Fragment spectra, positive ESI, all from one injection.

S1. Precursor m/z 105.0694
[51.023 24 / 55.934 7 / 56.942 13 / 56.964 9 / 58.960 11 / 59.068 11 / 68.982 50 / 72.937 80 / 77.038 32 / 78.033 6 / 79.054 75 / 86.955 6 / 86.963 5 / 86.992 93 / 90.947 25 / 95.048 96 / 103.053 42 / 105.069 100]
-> Tentative composition C8H9+. Retention time: 1.7 min.

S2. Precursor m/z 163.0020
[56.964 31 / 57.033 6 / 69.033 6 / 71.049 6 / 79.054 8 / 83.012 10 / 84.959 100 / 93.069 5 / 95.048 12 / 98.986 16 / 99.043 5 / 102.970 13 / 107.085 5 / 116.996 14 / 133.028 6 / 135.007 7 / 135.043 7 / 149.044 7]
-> Likely calcium adduct ion: CaC2H7N2O4+. Confidence 0.62. Retention time: 1.7 min.

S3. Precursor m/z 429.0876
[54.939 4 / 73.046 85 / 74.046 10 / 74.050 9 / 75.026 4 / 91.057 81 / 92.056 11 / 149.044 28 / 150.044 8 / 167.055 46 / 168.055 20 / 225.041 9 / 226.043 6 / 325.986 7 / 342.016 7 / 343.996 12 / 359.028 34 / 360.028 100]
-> Reads as siloxane background ion. This scan alone may not settle the call. Confidence 0.93. Retention time: 1.7 min.

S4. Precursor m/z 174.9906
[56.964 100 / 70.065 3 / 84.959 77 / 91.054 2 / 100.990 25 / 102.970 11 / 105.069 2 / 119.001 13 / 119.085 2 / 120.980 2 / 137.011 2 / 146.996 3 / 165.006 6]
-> Likely calcium adduct ion: CaC4H7O5+. Confidence 0.93. Retention time: 1.7 min.

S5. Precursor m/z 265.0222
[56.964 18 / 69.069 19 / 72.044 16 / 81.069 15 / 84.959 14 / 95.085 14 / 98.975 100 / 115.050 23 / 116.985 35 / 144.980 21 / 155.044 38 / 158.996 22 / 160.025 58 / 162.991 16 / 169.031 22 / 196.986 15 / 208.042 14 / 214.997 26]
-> Likely calcium adduct ion: CaC7H13O8+. This scan alone may not settle the call. Confidence 0.90. Retention time: 1.7 min.

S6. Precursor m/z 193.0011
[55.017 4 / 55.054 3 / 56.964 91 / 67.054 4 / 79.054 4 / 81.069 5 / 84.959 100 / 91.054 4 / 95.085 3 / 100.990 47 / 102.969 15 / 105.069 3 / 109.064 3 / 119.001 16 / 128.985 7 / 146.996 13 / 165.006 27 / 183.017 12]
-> Likely calcium adduct ion: CaC4H9O6+. Confidence 0.77. Retention time: 1.7 min.

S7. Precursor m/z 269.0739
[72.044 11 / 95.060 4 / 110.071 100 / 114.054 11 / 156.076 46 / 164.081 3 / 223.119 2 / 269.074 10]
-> Ion formula C9H14N2NaO6+; adduct and structure open. Another ion of the same compound would help confirm this. Retention time: 1.7 min.

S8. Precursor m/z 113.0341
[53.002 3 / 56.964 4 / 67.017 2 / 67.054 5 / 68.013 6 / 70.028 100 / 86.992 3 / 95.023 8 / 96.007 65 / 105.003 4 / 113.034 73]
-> [M+H]+ of C4H4N2O2; best candidate, uncertain: Uracil, O=c1cc[nH]c(=O)[nH]1. Confidence 0.61. Retention time: 1.7 min.
Possible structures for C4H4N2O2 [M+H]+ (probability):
  Uracil, O=c1cc[nH]c(=O)[nH]1: 0.61
  not listed: 0.39
Peaks:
  113.034 precursor
  96.007 C4H2NO2+
  95.023 C4H3N2O+
  70.028 C3H4NO+
  68.013 C3H2NO+

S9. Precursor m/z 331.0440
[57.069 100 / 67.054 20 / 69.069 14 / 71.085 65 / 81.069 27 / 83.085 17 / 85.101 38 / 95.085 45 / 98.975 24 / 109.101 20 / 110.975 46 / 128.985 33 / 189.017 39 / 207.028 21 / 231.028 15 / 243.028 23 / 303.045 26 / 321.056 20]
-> Fragments with one fitting formula: 109.101 C8H13+, 95.085 C7H11+, 85.101 C6H13+, 83.085 C6H11+, 81.069 C6H9+, 71.085 C5H11+, 69.069 C5H9+, 67.054 C5H7+, 57.069 C4H9+. No confident formula. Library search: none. Retention time: 1.7 min.

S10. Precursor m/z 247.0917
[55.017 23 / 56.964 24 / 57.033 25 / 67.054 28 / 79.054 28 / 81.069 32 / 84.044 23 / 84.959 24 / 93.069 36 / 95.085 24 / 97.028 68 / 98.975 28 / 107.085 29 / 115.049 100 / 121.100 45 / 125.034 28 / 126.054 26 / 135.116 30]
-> Likely 5,6-Dihydrouridine, O=C1CCN(C2OC(CO)C(O)C2O)C(=O)N1 (C9H14N2O6, [M+H]+). Confidence 0.75. Retention time: 1.7 min.
Possible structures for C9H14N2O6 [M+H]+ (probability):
  5,6-Dihydrouridine, O=C1CCN(C2OC(CO)C(O)C2O)C(=O)N1: 0.75
  O=C1NCC(C2OC(CO)C(O)C2O)C(=O)N1: 0.03
  not listed: 0.22
Peaks:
  126.054 C6H8NO2+
  125.034 C5H5N2O2+
  115.049 C4H7N2O2+ (piece *N1CCC(=O)NC1=O)
  107.085 C8H11+
  97.028 C5H5O2+
  95.085 C7H11+
  93.069 C7H9+
  84.044 C4H6NO+
  81.069 C6H9+
  79.054 C6H7+
  67.054 C5H7+
  57.033 C3H5O+
  55.017 C3H3O+

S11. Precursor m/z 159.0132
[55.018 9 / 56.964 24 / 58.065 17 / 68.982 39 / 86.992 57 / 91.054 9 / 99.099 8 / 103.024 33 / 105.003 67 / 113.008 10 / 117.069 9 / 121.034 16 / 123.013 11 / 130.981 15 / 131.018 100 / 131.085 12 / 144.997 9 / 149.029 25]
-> Likely magnesium adduct ion: MgC4H7O5+. Confidence 0.57. Retention time: 1.7 min.

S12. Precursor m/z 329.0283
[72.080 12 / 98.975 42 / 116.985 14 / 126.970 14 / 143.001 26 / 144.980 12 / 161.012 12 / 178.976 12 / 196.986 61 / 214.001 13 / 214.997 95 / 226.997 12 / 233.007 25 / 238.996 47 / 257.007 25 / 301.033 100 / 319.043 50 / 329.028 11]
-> Reads as metal adduct ion. Confidence 0.74. Retention time: 1.8 min.

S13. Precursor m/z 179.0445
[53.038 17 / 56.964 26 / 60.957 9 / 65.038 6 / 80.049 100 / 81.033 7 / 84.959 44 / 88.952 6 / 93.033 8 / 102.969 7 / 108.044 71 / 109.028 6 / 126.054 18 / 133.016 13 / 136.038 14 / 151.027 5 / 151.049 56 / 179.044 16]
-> Tentative composition C8H7N2O3+. Confidence 0.78. Retention time: 1.8 min.
Possible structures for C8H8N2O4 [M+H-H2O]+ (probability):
  4-(2,4-dioxo-1H-pyrimidin-5-yl)but-3-enoic acid, O=C(O)CC=Cc1c[nH]c(=O)[nH]c1=O: 0.10
  not listed: 0.90
Peaks:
  179.044 precursor
  151.049 C7H7N2O2+
  136.038 C7H6NO2+
  109.028 C6H5O2+
  108.044 C6H6NO+
  93.033 C6H5O+
  81.033 C5H5O+
  80.049 C5H6N+
  65.038 C5H5+
  53.038 C4H5+

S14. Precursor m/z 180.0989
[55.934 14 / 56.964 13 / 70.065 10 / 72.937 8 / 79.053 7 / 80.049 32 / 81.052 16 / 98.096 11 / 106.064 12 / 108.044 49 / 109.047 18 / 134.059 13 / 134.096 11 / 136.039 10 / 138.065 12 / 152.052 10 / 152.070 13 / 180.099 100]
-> Tentative composition C8H15NNaO2+. Another ion of the same compound would help confirm this. Retention time: 1.8 min.

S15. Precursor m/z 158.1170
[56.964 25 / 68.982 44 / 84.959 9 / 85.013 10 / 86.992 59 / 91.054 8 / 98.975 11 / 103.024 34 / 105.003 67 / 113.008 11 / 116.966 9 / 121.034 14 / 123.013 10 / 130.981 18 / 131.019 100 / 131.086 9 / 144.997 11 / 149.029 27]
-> Ion formula C8H16NO2+; adduct and structure open. This scan alone may not settle the call. Some main peaks are unassigned, so the spectrum may be mixed. Retention time: 1.8 min.

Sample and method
Source: Homo sapiens
Acquired on: Orbitrap Fusion Lumos
Study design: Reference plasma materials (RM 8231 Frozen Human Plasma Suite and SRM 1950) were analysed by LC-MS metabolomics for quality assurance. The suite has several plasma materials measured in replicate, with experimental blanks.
Extract: cold ethanol protein precipitation
Method: C18 HSS T3, positive mode
Material: plasma (NIST RM 8231 suite)
Group: suite 2 material C
Title: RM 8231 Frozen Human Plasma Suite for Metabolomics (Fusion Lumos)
